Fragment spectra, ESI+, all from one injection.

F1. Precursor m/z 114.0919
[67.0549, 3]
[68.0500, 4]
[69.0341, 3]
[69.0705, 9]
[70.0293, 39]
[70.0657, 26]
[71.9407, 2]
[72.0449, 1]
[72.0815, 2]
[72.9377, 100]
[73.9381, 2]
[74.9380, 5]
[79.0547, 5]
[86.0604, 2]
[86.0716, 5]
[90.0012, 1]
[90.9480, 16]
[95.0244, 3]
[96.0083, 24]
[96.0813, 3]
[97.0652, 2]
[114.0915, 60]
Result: C6H12NO+; most likely C6H11NO as [M+H]+. No structure assigned. Elutes at 1.4 min.

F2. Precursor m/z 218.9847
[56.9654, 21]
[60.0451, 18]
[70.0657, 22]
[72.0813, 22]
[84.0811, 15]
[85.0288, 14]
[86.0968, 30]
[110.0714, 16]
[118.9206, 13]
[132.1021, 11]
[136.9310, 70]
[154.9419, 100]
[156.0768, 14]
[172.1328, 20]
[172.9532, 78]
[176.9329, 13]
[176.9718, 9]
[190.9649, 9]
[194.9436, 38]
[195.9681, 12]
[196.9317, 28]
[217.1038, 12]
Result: Likely inorganic or metal-containing ion. Estimated probability 0.80. Elutes at 1.4 min.

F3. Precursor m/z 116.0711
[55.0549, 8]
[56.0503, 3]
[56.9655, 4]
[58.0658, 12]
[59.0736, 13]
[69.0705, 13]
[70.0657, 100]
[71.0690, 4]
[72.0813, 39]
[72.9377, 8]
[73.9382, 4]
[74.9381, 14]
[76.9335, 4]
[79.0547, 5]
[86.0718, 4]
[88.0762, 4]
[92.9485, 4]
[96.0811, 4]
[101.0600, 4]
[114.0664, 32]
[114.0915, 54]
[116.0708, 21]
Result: C5H10NO2+; most likely C5H9NO2 as [M+H]+. No structure assigned. Estimated probability 0.86. Elutes at 1.4 min.
Chance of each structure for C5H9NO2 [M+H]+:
- Proline, O=C(O)C1CCCN1 (0.25)
- Allylglycine, C=CCC(N)C(=O)O (0.07)
- none of these (0.68)

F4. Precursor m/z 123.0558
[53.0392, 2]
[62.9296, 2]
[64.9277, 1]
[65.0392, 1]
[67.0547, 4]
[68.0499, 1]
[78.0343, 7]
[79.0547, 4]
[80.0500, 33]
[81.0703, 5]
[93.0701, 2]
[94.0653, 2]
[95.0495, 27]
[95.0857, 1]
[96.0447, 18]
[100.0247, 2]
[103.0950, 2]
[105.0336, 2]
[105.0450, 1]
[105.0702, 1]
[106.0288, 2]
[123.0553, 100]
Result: [M+H]+ of C6H6N2O; a weak lead is Nicotinamide, NC(=O)c1cccnc1 or something close to it. Estimated probability 0.67. Elutes at 1.4 min.
Chance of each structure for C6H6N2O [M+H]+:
- Nicotinamide, NC(=O)c1cccnc1 (0.41)
- none of these (0.59)

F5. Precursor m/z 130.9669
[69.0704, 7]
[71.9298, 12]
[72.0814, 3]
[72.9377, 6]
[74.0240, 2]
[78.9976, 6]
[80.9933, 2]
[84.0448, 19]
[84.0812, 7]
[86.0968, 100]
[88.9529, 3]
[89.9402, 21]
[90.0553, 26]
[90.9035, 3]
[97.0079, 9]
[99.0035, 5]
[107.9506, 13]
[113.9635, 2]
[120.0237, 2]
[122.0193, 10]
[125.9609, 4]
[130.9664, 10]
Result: Reads as iron adduct ion (FeC2H5NO2+). This scan alone may not settle the call. Estimated probability 0.95. Elutes at 1.4 min.

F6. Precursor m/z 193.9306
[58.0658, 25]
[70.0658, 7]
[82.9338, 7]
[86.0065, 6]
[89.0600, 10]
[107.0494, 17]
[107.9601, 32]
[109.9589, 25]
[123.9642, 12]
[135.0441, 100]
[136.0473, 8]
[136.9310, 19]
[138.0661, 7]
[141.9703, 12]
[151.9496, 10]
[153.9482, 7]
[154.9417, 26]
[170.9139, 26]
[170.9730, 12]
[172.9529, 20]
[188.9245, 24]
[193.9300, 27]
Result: Likely inorganic or metal-containing ion. This scan alone may not settle the call. Estimated probability 0.78. Elutes at 1.4 min.

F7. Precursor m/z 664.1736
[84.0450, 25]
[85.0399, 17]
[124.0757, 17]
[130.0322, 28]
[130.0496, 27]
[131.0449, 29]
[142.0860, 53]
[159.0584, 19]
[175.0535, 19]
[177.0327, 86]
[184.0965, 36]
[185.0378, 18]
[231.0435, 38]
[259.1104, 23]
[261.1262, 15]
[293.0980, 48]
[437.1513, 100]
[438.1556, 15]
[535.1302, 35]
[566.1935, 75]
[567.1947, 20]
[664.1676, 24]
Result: Precursor loses C5H7NO3 to 535.1302. Fragments with one fitting formula: 130.0496 C5H8NO3+, 85.0399 C3H5N2O+, 84.0450 C4H6NO+. Often a marker: 84.0450 (glutamate or glutamine fragment); isomers are possible. Elutes at 1.4 min.

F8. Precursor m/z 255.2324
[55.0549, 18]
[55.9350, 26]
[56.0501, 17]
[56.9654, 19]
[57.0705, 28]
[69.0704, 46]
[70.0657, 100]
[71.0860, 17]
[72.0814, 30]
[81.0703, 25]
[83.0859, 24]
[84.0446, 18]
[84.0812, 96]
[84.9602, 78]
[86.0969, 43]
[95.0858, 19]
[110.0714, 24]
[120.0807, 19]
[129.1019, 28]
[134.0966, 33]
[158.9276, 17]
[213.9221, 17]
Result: Fragments with one fitting formula: 95.0858 C7H11+, 83.0859 C6H11+, 81.0703 C6H9+, 71.0860 C5H11+, 69.0704 C5H9+, 57.0705 C4H9+, 55.0549 C4H7+. Elutes at 1.4 min.

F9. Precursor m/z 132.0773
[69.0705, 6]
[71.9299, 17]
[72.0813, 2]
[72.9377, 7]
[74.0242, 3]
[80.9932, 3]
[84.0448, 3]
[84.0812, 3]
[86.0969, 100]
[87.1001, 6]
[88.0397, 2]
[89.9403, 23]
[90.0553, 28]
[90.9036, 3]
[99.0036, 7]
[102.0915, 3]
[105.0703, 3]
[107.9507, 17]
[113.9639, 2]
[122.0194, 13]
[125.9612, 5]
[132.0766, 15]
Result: Composition C4H10N3O2+; not identified further. Some main peaks are unassigned, so the spectrum may be mixed. Elutes at 1.5 min.

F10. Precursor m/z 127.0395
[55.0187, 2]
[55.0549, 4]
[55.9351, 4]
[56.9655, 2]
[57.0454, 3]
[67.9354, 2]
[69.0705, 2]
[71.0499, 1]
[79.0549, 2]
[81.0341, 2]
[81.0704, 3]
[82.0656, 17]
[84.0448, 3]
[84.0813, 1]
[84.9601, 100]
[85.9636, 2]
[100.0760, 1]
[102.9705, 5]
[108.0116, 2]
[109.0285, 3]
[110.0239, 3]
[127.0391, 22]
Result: Ion formula probably C6H7O3+. Another ion of the same compound would help confirm this. Some main peaks are unassigned, so the spectrum may be mixed. Elutes at 1.5 min.

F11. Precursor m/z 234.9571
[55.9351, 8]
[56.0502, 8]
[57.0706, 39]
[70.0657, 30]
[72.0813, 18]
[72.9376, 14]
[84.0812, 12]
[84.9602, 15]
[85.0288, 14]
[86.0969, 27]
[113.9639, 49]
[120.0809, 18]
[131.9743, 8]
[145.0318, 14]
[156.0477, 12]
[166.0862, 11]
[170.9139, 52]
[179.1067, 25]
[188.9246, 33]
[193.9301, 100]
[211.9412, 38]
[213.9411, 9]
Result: Likely inorganic or metal-containing ion. This scan alone may not settle the call. Estimated probability 0.78. Elutes at 1.5 min.

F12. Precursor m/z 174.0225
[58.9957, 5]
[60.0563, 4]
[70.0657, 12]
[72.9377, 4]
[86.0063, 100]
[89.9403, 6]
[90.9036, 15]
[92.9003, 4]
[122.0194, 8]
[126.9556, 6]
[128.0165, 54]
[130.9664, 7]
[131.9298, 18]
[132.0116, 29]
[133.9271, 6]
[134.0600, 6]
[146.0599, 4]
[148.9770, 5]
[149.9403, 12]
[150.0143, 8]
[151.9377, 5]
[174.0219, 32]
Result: Ion formula probably C6H8NO3S+. This scan alone may not settle the call. Estimated probability 0.78. Elutes at 1.5 min.
Chance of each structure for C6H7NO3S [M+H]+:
- 7-oxo-4-thia-1-azabicyclo[3.2.0]heptane-2-carboxylic acid, O=C(O)C1CSC2CC(=O)N21 (0.12)
- CC(=O)C1=NC(C(=O)O)CS1 (in silico) (0.12)
- 7-oxo-4-thia-1-azabicyclo[3.2.0]heptane-3-carboxylic acid, O=C(O)C1CN2C(=O)CC2S1 (0.03)
- none of these (0.73)

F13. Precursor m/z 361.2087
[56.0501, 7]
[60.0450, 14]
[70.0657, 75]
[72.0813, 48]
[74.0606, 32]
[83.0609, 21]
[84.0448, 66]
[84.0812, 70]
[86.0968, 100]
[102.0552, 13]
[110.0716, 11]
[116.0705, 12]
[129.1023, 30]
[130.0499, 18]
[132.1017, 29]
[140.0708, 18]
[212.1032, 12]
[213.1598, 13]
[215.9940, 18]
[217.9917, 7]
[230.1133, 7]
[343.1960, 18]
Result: Ion formula probably C15H29N4O6+. Estimated probability 0.69. Elutes at 1.5 min.

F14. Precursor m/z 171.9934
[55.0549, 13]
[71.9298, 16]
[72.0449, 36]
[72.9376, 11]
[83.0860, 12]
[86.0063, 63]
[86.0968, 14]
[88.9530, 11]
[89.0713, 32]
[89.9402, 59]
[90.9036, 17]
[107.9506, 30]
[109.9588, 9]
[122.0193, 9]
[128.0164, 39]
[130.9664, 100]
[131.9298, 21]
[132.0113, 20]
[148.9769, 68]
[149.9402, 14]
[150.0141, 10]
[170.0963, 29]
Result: Reads as iron adduct ion (FeC4H8N2O2+). This scan alone may not settle the call. Estimated probability 0.93. Elutes at 1.5 min.

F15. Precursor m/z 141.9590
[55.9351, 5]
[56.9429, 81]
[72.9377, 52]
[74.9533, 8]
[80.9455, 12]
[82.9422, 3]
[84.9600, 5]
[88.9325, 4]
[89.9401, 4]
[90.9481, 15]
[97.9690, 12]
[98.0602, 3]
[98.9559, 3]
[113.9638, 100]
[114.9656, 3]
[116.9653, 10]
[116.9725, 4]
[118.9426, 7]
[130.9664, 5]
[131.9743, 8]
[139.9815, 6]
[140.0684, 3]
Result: Reads as iron adduct ion (FeC3H4NO2+). Estimated probability 0.97. Elutes at 1.5 min.

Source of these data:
MS platform: Q Exactive Plus
Study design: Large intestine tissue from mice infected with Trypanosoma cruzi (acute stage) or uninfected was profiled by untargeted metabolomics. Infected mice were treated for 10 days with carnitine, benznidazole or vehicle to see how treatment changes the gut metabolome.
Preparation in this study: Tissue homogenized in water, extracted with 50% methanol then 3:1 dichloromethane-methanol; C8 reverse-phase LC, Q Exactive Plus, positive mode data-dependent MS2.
Run type: pooled QC
Method: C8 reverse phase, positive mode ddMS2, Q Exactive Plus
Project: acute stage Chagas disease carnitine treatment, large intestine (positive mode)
